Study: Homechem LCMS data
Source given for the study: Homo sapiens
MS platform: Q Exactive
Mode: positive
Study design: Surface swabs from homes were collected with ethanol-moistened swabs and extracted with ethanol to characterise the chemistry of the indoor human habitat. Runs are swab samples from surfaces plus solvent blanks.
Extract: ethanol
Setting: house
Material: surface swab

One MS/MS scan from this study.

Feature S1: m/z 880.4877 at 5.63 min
(83.049 138) [C5H7O+]
(101.060 398) [C5H9O2+]
(111.044 999) [C6H7O2+]
(129.055 682) [C6H9O3+]
(147.065 246) [C6H11O4+]
(169.086 235) [C9H13O3+]
(183.101 197) [C10H15O3+]
(187.096 295) [C9H15O4+]
(201.112 473) [C10H17O4+]
(387.200 150) [C19H31O8+]
Result: Ion formula probably C42H74NO18+.
